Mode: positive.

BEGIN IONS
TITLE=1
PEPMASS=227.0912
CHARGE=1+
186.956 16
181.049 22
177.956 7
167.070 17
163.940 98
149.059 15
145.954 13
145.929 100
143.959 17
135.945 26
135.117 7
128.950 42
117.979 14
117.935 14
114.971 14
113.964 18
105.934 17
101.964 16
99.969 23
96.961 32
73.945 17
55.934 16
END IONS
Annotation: C11H15O5+; most likely C11H14O5 as [M+H]+. No structure assigned. Much of the strong signal is not assigned to this ion. RT 365 s.

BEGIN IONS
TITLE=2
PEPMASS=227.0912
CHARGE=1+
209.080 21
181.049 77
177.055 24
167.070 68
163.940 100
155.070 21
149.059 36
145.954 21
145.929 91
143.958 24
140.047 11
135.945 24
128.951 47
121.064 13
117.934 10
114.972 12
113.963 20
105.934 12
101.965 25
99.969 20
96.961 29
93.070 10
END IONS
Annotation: C11H15O5+; most likely C11H14O5 as [M+H]+. No structure assigned. Much of the strong signal is not assigned to this ion. RT 320 s.

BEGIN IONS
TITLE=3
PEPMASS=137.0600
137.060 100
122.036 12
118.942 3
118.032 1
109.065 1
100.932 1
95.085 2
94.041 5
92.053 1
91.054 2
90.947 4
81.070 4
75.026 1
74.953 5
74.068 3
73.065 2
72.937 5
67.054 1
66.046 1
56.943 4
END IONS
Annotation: Tentative composition C8H9O2+. RT 355 s.

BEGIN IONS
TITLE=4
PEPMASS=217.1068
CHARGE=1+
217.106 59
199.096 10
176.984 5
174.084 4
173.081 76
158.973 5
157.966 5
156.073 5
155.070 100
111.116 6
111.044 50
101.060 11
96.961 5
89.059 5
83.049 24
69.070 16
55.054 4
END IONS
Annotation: Tentatively Lactone G (AA-DEG), O=C1CCCCC(=O)OCCOCCO1 (C10H16O5, [M+H]+). Confidence 0.66. RT 368 s.
Ranked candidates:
Lactone G (AA-DEG), O=C1CCCCC(=O)OCCOCCO1 as [M+H]+: 66%
bis(2-hydroxyethyl) hexanedioate, O=C(CCCCC(=O)OCCO)OCCO as [M+H-H2O]+: 7%
6-[2-(2-hydroxyethoxy)ethoxy]-6-oxohexanoic acid, O=C(O)CCCCC(=O)OCCOCCO as [M+H-H2O]+: 6%
other: 21%
Assigned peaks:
217.106: C10H17O5+ (precursor)
199.096: C10H15O4+ loss of H2O
173.081: C8H13O4+ loss of C2H4O
155.070: C8H11O3+ loss of C2H6O2
111.116: C8H15+ loss of C2H2O5
111.044: C6H7O2+ loss of C4H10O3
101.060: C5H9O2+ loss of C5H8O3
89.059: C4H9O2+ loss of C6H8O3
83.049: C5H7O+ loss of C5H10O4
69.070: C5H9+ loss of C5H8O5
55.054: C4H7+ loss of C6H10O5

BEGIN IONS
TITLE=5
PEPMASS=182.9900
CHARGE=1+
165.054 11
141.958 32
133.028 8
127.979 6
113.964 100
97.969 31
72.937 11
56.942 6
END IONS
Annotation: Reads as inorganic or metal-containing ion. Confidence 0.80. RT 340 s.

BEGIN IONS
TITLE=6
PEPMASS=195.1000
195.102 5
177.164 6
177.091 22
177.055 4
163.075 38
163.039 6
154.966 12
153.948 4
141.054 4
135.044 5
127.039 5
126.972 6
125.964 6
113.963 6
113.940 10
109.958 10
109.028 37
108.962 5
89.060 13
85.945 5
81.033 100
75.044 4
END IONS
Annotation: C11H15O3+; most likely C11H14O3 as [M+H]+. No structure assigned. Confidence 0.81. RT 325 s.
Assigned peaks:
195.102: C11H15O3+ (precursor)
177.091: C11H13O2+ loss of H2O
163.075: C10H11O2+ loss of CH4O
141.054: C7H9O3+ loss of C4H6
135.044: C8H7O2+ loss of C3H8O
127.039: C6H7O3+ loss of C5H8
109.028: C6H5O2+ loss of C5H10O
81.033: C5H5O+ loss of C6H10O2
75.044: C3H7O2+ loss of C8H8O

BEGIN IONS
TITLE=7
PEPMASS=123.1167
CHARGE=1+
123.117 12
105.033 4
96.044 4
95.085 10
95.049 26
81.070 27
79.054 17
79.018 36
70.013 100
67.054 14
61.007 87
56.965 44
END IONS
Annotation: Tentative composition C9H15+. The call may need more than this one scan. RT 371 s.

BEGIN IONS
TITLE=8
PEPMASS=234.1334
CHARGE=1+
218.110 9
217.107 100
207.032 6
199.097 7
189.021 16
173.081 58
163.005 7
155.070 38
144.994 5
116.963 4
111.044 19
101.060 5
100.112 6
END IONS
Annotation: Likely Lactone G (AA-DEG), O=C1CCCCC(=O)OCCOCCO1 (C10H16O5, [M+NH4]+). Confidence 0.83. RT 322 s.
Ranked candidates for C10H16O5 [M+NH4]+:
Lactone G (AA-DEG), O=C1CCCCC(=O)OCCOCCO1: 83%
other: 17%
Assigned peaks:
217.107: C10H17O5+ loss of NH3
199.097: C10H15O4+ loss of H2O + NH3
173.081: C8H13O4+ loss of C2H7NO
155.070: C8H11O3+ loss of C2H9NO2
111.044: C6H7O2+ loss of C4H13NO3
101.060: C5H9O2+ loss of C5H11NO3

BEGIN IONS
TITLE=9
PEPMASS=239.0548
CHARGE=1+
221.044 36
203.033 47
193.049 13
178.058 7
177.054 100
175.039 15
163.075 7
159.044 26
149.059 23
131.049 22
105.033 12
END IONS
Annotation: C11H11O6+; most likely C11H10O6 as [M+H]+. No structure assigned. Confidence 0.71. RT 323 s.
Assigned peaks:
221.044: C11H9O5+ loss of H2O
203.033: C11H7O4+ loss of 2 H2O
193.049: C10H9O4+ loss of CH2O2
177.054: C10H9O3+ loss of CH2O3
175.039: C10H7O3+ loss of CH2O2 + H2O
159.044: C10H7O2+ loss of CH4O4
149.059: C9H9O2+ loss of C2H2O4
131.049: C9H7O+ loss of C2H4O5
105.033: C7H5O+ loss of C4H6O5

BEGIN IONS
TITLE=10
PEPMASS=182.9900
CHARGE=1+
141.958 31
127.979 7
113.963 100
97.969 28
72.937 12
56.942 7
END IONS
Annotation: Reads as inorganic or metal-containing ion. Confidence 0.80. RT 374 s.

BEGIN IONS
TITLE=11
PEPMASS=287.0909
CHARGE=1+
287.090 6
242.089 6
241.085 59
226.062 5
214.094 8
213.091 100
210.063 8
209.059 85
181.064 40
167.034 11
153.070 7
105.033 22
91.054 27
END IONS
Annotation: Tentatively 7-Hydroxy-6-methoxydihydroflavonol, COc1cc2c(cc1O)OC(c1ccccc1)C(O)C2=O or a related isomer (C16H14O5, [M+H]+). Confidence 0.53. RT 309 s.
Assigned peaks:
287.090: C16H15O5+ (precursor)
241.085: C15H13O3+ loss of CH2O2
213.091: C14H13O2+ loss of C2H2O3
209.059: C14H9O2+ loss of C2H6O3
181.064: C13H9O+ loss of C3H6O4
167.034: C8H7O4+ loss of C8H8O
153.070: C12H9+ loss of C4H6O5
105.033: C7H5O+ loss of C9H10O4
91.054: C7H7+ loss of C9H8O5

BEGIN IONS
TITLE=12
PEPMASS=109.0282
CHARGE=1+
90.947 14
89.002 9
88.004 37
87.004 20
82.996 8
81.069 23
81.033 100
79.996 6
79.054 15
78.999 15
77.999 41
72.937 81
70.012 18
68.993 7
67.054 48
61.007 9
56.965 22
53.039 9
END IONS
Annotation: Tentative composition C6H5O2+. Possibly formed in the source. Much of the strong signal is not assigned to this ion. RT 322 s.

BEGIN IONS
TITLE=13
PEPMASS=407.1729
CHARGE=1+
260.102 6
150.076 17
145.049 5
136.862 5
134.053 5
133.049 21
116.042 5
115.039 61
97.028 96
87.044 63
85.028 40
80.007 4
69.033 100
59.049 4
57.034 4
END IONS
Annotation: C17H28NO10+; most likely C17H24O10 as [M+NH4]+. No structure assigned. The selected precursor is its M+1 isotope peak. Confidence 0.74. RT 309 s.

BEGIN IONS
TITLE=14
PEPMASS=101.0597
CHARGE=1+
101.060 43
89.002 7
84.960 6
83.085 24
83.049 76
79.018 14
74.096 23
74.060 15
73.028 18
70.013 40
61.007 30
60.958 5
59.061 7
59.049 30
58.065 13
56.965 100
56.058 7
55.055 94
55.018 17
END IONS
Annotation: C5H9O2+; most likely C5H8O2 as [M+H]+. No structure assigned. RT 345 s.

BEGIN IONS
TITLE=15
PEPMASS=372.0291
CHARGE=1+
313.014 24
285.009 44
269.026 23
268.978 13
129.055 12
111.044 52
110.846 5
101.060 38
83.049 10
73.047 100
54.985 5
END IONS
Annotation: Reads as siloxane background ion. Confidence 0.95. RT 353 s.

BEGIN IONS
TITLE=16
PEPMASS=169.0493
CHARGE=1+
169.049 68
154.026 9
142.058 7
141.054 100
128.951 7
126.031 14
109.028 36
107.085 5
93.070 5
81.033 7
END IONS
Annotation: C8H9O4+; most likely C8H8O4 as [M+H]+. No structure assigned. Confidence 0.82. RT 324 s.
Ranked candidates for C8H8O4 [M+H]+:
2,6-Dimethoxyquinone, COC1=CC(=O)C=C(OC)C1=O: 30%
2,5-Dimethoxy-1,4-benzoquinone, COC1=CC(=O)C(OC)=CC1=O: 17%
4,5-dimethoxycyclohexa-3,5-diene-1,2-dione, COC1=CC(=O)C(=O)C=C1OC: 9%
3,5-dimethoxycyclohexa-3,5-diene-1,2-dione, COC1=CC(=O)C(=O)C(OC)=C1: 5%
other: 39%
Assigned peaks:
169.049: C8H9O4+ (precursor)
141.054: C7H9O3+ loss of CO
109.028: C6H5O2+ loss of C2H4O2
81.033: C5H5O+ loss of C3H4O3

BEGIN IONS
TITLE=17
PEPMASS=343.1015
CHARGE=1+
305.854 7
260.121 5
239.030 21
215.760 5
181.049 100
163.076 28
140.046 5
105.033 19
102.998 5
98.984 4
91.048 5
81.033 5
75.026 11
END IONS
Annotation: Tentative composition C15H19O9+. Confidence 0.72. RT 326 s.
Ranked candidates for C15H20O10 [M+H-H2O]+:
COc1cc(C(=O)OCC2OC(O)C(O)C(O)C2O)cc(OC)c1O: 40%
other: 60%
Assigned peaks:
181.049: C9H9O4+ loss of C6H10O5
163.076: C10H11O2+ loss of C5H8O7
105.033: C7H5O+
81.033: C5H5O+

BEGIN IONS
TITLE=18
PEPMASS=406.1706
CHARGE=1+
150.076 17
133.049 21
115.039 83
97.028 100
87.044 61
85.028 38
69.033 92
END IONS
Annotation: Tentatively OCC1(O)COC(OCC2OC(Oc3ccccc3)C(O)C(O)C2O)C1O or a related isomer (C17H24O10, [M+NH4]+). Confidence 0.64. RT 310 s.
Ranked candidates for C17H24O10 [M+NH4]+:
OCC1(O)COC(OCC2OC(Oc3ccccc3)C(O)C(O)C2O)C1O: 15%
OCC1OC(Oc2ccccc2)C(OC2OCC(O)(CO)C2O)C(O)C1O (in silico): 4%
other: 81%
Assigned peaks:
150.076: C5H12NO4+
133.049: C5H9O4+
115.039: C5H7O3+
97.028: C5H5O2+
87.044: C4H7O2+
85.028: C4H5O2+
69.033: C4H5O+

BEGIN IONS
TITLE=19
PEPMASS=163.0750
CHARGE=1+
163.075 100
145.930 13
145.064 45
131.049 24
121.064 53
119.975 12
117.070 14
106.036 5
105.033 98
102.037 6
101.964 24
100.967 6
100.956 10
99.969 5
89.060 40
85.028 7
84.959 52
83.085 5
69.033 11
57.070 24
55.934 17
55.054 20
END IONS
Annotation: C10H11O2+; most likely C10H10O2 as [M+H]+. No structure assigned. Confidence 0.78. RT 324 s.
Ranked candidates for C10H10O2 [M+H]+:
Benzoylacetone, CC(=O)CC(=O)c1ccccc1: 34%
other: 66%
Assigned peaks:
163.075: C10H11O2+ (precursor)
145.064: C10H9O+ loss of H2O
131.049: C9H7O+ loss of CH4O
121.064: C8H9O+ loss of C2H2O
117.070: C9H9+ loss of CH2O2
105.033: C7H5O+ loss of C3H6O
85.028: C4H5O2+ loss of C6H6
69.033: C4H5O+ loss of C6H6O
55.054: C4H7+ loss of C6H4O2

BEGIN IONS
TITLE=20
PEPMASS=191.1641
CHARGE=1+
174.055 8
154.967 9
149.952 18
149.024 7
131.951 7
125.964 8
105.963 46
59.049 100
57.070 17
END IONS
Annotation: C10H23O3+; most likely C10H22O3 as [M+H]+. No structure assigned. Class: Organooxygen compounds. Confidence 0.82. RT 345 s.
Ranked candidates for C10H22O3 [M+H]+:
1-(1-butoxypropan-2-yloxy)propan-2-ol, CCCCOCC(C)OCC(C)O: 18%
2-(2-butoxypropoxy)propan-1-ol, CCCCOC(C)COC(C)CO: 5%
other: 77%
Assigned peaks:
59.049: C3H7O+ loss of C7H16O2
57.070: C4H9+ loss of C6H14O3

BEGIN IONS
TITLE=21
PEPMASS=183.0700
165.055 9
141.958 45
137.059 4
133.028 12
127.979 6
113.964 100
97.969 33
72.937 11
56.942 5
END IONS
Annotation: Reads as iron adduct ion (FeC8H17N+). Confidence 0.60. RT 334 s.

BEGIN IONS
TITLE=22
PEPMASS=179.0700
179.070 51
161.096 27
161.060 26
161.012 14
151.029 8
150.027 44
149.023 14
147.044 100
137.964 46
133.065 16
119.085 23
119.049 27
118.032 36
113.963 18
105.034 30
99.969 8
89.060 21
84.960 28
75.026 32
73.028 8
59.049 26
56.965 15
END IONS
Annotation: C10H11O3+; most likely C10H10O3 as [M+H]+. No structure assigned. RT 339 s.

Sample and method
The study covers: Bacteria, Fungi
Acquired on: Q Exactive Plus
Material: wood shavings extract
Method: reverse phase LC-MS/MS, Q Exactive Plus
Extract: 50% methanol soak
Title: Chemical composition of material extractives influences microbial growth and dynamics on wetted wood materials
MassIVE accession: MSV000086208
